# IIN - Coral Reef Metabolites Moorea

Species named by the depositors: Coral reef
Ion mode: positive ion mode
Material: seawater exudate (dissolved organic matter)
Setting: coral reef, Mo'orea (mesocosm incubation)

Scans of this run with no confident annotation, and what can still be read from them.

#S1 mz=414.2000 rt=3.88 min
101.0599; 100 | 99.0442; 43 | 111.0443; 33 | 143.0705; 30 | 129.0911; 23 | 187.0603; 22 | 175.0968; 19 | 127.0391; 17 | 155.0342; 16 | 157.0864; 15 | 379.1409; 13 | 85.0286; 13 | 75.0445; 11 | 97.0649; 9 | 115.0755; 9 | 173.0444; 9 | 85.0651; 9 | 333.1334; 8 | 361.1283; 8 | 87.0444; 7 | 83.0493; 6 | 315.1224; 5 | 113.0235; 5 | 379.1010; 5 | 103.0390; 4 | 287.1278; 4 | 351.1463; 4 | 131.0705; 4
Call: Low-mass fragments fit 157.0864 C8H13O3+, 155.0342 C7H7O4+, 143.0705 C7H11O3+, 129.0911 C7H13O2+, 127.0391 C6H7O3+, 115.0755 C6H11O2+, 111.0443 C6H7O2+, 101.0599 C5H9O2+, 99.0442 C5H7O2+, 97.0649 C6H9O+, 87.0444 C4H7O2+, 85.0651 C5H9O+, 85.0286 C4H5O2+, 83.0493 C5H7O+, 75.0445 C3H7O2+. Tentative formulas, best first: C20H29N3NaO5+, score 0.08.

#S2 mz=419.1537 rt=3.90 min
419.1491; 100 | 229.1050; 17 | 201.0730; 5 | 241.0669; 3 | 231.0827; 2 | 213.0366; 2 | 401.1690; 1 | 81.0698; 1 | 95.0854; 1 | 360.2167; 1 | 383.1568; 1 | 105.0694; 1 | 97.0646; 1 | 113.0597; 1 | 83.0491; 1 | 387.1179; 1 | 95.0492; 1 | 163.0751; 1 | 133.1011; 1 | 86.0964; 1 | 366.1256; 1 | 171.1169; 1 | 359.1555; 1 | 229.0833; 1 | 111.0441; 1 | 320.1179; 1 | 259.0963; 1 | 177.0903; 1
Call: Low-mass fragments fit 113.0597 C6H9O2+, 105.0694 C8H9+, 97.0646 C6H9O+, 95.0854 C7H11+, 95.0492 C6H7O+, 83.0491 C5H7O+, 81.0698 C6H9+. Tentative formulas, best first: C23H23N4O2S+, score 0.29.

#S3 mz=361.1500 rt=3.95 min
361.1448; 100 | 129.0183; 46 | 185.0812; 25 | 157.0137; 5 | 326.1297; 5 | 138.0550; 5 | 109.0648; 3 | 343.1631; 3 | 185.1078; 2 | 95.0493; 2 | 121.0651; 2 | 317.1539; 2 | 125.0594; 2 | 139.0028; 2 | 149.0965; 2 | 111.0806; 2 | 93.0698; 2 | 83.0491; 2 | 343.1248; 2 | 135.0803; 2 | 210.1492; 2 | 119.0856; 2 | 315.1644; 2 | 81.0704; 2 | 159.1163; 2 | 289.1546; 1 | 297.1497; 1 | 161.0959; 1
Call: Low-mass fragments fit 157.0137 C6H5O5+, 138.0550 C7H8NO2+, 129.0183 C5H5O4+, 109.0648 C7H9O+, 95.0493 C6H7O+.

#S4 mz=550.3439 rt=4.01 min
89.0598; 100 "C4H9O2+" | 133.0861; 75 "C6H13O3+" | 177.1124; 20 "C8H17O4+" | 101.0599; 15 "C5H9O2+" | 212.1186; 14 | 87.0443; 12 "C4H7O2+" | 533.3185; 11 "C23H49O13+ loss of NH3" | 145.0860; 11 "C7H13O3+" | 283.1753; 6 "C12H27O7+" | 239.1487; 6 "C10H23O6+" | 189.1124; 5 "C9H17O4+" | 195.1229; 4 "C8H19O5+" | 215.1282; 3 | 83.0492; 3 | 131.0704; 3
Call: Tentatively OCCOCCOCCOCC(COCCOCCO)(COCCOCCO)COCCOCCO or a related isomer (C23H48O13, [M+NH4]+). (p = 0.51)

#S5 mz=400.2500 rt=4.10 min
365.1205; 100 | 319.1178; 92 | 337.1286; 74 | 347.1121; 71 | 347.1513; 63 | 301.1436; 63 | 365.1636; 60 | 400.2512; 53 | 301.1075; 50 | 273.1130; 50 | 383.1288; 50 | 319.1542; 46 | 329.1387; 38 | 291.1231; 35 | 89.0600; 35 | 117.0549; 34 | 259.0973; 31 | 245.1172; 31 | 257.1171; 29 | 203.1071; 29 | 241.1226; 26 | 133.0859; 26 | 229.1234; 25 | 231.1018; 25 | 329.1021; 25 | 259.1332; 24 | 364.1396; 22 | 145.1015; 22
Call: Low-mass fragments fit 145.1015 C11H13+, 133.0859 C6H13O3+, 117.0549 C5H9O3+, 89.0600 C4H9O2+. Possible markers: 133.0859 (polyethylene glycol unit), 89.0600 (polyethylene glycol unit).

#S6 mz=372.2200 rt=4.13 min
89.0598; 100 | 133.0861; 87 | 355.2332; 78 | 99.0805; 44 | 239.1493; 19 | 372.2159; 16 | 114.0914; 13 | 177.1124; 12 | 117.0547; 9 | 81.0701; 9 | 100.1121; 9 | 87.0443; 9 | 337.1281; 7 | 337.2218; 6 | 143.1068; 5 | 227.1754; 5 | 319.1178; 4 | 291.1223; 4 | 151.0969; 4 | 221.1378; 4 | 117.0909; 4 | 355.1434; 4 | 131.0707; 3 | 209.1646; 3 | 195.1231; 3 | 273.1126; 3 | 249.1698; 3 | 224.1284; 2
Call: Low-mass fragments fit 143.1068 C8H15O2+, 133.0861 C6H13O3+, 117.0547 C5H9O3+, 114.0914 C6H12NO+, 100.1121 C6H14N+, 99.0805 C6H11O+, 89.0598 C4H9O2+, 87.0443 C4H7O2+, 81.0701 C6H9+. Possible markers: 133.0861 (polyethylene glycol unit), 89.0598 (polyethylene glycol unit).

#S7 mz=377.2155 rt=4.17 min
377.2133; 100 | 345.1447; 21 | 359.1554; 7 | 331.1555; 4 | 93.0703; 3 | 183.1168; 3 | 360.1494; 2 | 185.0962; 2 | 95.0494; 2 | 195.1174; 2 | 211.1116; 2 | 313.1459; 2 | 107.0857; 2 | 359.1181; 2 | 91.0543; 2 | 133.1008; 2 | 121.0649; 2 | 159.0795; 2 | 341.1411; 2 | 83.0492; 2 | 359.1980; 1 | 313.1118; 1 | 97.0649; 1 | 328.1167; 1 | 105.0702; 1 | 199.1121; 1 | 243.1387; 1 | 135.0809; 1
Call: Composition C16H34NaO8+; not identified further. Another ion of the same compound would help confirm this.

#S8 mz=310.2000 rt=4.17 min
310.2018; 100 "C17H28NO4+ precursor" | 139.0391; 46 "C7H7O3+" | 243.0864; 11 | 260.1284; 9 | 143.0341; 9 "C6H7O4+" | 208.1192; 7 | 264.1958; 7 "C16H26NO2+ loss of CH2O2" | 183.0651; 7 "C9H11O4+" | 278.1393; 7 | 292.1187; 6 | 248.2000; 5 | 292.1554; 5 | 246.1126; 4 | 151.0394; 4 "C8H7O3+" | 211.0605; 3 | 232.1345; 3 | 179.0345; 3 | 109.0649; 3 "C7H9O+" | 152.1437; 3 "C10H18N+" | 293.1486; 3 | 292.1908; 2 "C17H26NO3+ loss of H2O" | 278.1024; 2 | 218.0819; 2 | 266.2112; 2 "C16H28NO2+ loss of CO2" | 220.1344; 2 "C13H18NO2+ loss of C4H10O2" | 250.1292; 2 | 218.1194; 1 | 95.0493; 1
Call: Ion formula probably C17H28NO4+. (p = 0.79)

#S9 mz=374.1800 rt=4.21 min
130.0863; 100 "C6H12NO2+" | 112.0758; 96 "C6H10NO+" | 342.1545; 49 "C16H24NO7+ loss of CH4O" | 169.0862; 47 "C9H13O3+" | 213.0760; 46 "C10H13O5+" | 109.0649; 46 "C7H9O+" | 94.0652; 37 "C6H8N+" | 339.1442; 31 "C17H23O7+ loss of H2O + NH3" | 321.1334; 29 "C17H21O6+ loss of 2 H2O + NH3" | 324.1439; 27 "C16H22NO6+ loss of CH6O2" | 81.0702; 26 "C6H9+" | 167.0704; 24 "C9H11O3+" | 275.1278; 24 "C16H19O4+ loss of CH9NO4" | 293.1025; 24 "C15H17O6+ loss of C2H11NO2" | 293.1382; 23 "C16H21O5+ loss of CH7NO3" | 126.0915; 22 "C7H12NO+" | 153.0544; 22 "C8H9O3+" | 195.0648; 20 "C10H11O4+" | 339.1073; 18 | 185.0814; 17 "C9H13O4+" | 321.0959; 16 | 199.0603; 15 "C9H11O5+" | 244.1805; 14 | 303.1228; 13 "C17H19O5+ loss of H9NO3" | 279.1240; 13 "C15H19O5+ loss of C2H9NO3" | 311.1122; 12 "C15H19O7+ loss of C2H9NO" | 357.1544; 12 "C17H25O8+ loss of NH3" | 248.0925; 11
Call: Ion formula probably C17H28NO8+. Another ion of the same compound would help confirm this. (p = 0.73)

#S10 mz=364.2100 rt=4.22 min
364.2120; 100 "C20H30NO5+ precursor" | 332.1860; 39 "C19H26NO4+ loss of CH4O" | 100.0758; 7 "C5H10NO+" | 346.2037; 4 | 119.0858; 4 "C9H11+" | 346.1660; 4 | 150.1278; 3 "C10H16N+" | 95.0492; 2 "C6H7O+" | 99.0443; 2 "C5H7O2+" | 346.1327; 2 | 107.0856; 2 "C8H11+" | 218.1547; 2 "C14H20NO+" | 332.1562; 2 | 95.0856; 1 | 93.0699; 1 | 141.0546; 1 | 347.1610; 1 | 300.1623; 1 | 346.2441; 1 | 332.1161; 1 | 111.0444; 1 | 145.1018; 1 | 82.0651; 1 | 109.1015; 1 | 123.0807; 1 | 157.1001; 1
Call: Ion formula probably C20H30NO5+. (p = 0.75)

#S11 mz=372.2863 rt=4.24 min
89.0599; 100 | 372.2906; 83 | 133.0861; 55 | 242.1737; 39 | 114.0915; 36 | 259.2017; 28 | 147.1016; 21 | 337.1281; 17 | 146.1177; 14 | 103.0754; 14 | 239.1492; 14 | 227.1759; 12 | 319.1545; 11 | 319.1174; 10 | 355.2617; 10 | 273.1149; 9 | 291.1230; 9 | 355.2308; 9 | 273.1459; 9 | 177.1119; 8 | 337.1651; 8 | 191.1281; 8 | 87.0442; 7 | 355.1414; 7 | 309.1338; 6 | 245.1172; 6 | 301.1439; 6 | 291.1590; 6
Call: Low-mass fragments fit 147.1016 C7H15O3+, 146.1177 C7H16NO2+, 133.0861 C6H13O3+, 114.0915 C6H12NO+, 103.0754 C5H11O2+, 89.0599 C4H9O2+, 87.0442 C4H7O2+. Possible markers: 133.0861 (polyethylene glycol unit), 89.0599 (polyethylene glycol unit).

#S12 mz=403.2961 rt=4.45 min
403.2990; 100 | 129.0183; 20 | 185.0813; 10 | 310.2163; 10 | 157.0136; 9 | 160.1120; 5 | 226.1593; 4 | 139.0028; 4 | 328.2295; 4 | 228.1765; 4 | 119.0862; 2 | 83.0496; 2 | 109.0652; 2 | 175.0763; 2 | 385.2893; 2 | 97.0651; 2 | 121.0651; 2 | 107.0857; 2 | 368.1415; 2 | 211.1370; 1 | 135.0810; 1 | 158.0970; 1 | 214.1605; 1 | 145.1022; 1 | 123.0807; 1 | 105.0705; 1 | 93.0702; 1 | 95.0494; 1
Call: Low-mass fragments fit 160.1120 C11H14N+, 158.0970 C11H12N+, 157.0136 C6H5O5+, 135.0810 C9H11O+, 129.0183 C5H5O4+, 123.0807 C8H11O+, 121.0651 C8H9O+, 119.0862 C9H11+, 109.0652 C7H9O+, 107.0857 C8H11+, 105.0705 C8H9+, 97.0651 C6H9O+, 95.0494 C6H7O+, 93.0702 C7H9+, 83.0496 C5H7O+.

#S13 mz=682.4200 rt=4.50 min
89.0598; 100 "C4H9O2+" | 133.0861; 77 "C6H13O3+" | 177.1123; 23 "C8H17O4+" | 87.0441; 16 "C4H7O2+" | 101.0599; 13 "C5H9O2+" | 145.0861; 9 "C7H13O3+" | 283.1741; 4 | 131.0703; 4 | 221.1392; 3 | 99.0440; 3 | 447.3468; 3 | 665.3964; 3 | 239.1474; 2
Call: Likely formula C29H60O16 ([M+NH4]+, ion C29H64NO16+). (p = 0.79).
Candidates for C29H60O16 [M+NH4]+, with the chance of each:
OCCOCCOCCOCCOCCOCCOCCOCC(O)COCCOCCOCCOCCOCCOCCO (in silico), p=0.09
COC(O)COCCOCCOCCOCCOCCOCCOCCOCCOCCOCCOCCOCCOCCO, p=0.05
OCCOCCOCCOCCOCCOCCOCC(O)CC(O)COCCOCCOCCOCCOCCOCCO (in silico), p=0.03
none of these, p=0.83

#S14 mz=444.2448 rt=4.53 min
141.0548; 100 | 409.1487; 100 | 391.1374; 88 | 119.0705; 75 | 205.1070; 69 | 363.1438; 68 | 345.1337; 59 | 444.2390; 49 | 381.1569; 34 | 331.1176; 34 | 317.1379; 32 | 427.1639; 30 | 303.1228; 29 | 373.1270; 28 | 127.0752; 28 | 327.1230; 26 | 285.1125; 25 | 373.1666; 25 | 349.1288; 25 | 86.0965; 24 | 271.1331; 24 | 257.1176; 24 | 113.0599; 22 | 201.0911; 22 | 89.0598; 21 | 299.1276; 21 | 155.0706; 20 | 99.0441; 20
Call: Low-mass fragments fit 155.0706 C8H11O3+, 141.0548 C7H9O3+, 119.0705 C5H11O3+, 113.0599 C6H9O2+, 99.0441 C5H7O2+, 89.0598 C4H9O2+, 86.0965 C5H12N+. Possible markers: 89.0598 (polyethylene glycol unit), 86.0965 (leucine or isoleucine immonium).

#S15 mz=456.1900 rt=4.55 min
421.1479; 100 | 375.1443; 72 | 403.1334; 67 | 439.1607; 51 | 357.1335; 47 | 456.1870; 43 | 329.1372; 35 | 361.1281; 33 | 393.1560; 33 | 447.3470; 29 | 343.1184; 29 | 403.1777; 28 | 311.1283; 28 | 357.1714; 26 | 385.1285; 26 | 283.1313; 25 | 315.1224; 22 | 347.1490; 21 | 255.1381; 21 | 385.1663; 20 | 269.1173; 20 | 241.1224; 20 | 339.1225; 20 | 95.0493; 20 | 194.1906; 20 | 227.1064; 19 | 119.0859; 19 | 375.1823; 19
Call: Low-mass fragments fit 119.0859 C9H11+, 95.0493 C6H7O+.

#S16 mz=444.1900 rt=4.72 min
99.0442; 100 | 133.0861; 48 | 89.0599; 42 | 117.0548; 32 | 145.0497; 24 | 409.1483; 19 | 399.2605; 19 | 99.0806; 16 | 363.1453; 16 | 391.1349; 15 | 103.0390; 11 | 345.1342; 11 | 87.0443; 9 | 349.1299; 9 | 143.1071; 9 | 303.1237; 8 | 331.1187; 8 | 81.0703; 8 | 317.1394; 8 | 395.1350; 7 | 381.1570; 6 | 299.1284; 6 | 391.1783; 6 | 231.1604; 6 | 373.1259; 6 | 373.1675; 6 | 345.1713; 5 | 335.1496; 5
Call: Tentative formulas, best first: C19H31N3O7P+, score 0.72. If right, neutral C19H30N3O7P, [M+H]+. Assuming C19H31N3O7P+: fragments: 381.1570 C18H26N2O5P+, 299.1284 C18H19O4+, 145.0497 C6H9O4+, 143.1071 C8H15O2+, 133.0861 C6H13O3+, 117.0548 C5H9O3+, 103.0390 C4H7O3+, 99.0806 C6H11O+, 99.0442 C5H7O2+, 89.0599 C4H9O2+, 87.0443 C4H7O2+, 81.0703 C6H9+.

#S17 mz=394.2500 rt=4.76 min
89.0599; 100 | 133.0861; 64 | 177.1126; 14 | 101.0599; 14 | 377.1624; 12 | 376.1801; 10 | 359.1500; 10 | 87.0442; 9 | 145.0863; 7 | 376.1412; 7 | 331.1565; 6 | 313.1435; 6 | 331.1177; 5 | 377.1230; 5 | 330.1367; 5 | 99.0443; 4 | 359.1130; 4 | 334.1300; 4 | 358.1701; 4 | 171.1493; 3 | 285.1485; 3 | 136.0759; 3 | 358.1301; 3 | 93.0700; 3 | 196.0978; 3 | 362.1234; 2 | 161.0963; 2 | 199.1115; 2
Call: Low-mass fragments fit 145.0863 C7H13O3+, 133.0861 C6H13O3+, 101.0599 C5H9O2+, 89.0599 C4H9O2+, 87.0442 C4H7O2+. Possible markers: 133.0861 (polyethylene glycol unit), 89.0599 (polyethylene glycol unit).

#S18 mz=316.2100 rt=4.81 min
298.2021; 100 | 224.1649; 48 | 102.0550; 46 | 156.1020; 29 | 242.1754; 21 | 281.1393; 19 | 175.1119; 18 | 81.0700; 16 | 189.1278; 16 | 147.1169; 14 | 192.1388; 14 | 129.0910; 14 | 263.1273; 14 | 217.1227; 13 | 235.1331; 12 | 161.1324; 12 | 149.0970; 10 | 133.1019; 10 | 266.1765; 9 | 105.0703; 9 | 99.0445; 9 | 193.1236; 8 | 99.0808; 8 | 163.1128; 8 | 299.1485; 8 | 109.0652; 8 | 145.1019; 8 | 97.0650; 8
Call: Low-mass fragments fit 161.1324 C12H17+, 156.1020 C8H14NO2+, 147.1169 C11H15+, 145.1019 C11H13+, 133.1019 C10H13+, 129.0910 C7H13O2+, 109.0652 C7H9O+, 105.0703 C8H9+, 102.0550 C4H8NO2+, 99.0808 C6H11O+, 99.0445 C5H7O2+, 97.0650 C6H9O+, 81.0700 C6H9+.

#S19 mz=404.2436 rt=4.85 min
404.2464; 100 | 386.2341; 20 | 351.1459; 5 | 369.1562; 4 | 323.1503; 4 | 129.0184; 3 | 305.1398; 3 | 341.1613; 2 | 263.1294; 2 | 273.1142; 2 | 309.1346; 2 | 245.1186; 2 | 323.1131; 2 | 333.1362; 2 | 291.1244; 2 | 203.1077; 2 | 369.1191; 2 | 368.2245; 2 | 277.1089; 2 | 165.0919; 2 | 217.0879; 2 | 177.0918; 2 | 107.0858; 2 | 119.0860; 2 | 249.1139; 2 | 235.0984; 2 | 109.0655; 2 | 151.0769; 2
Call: Precursor loses H2O to 386.2341. Low-mass fragments fit 129.0184 C5H5O4+, 119.0860 C9H11+, 109.0655 C7H9O+, 107.0858 C8H11+.
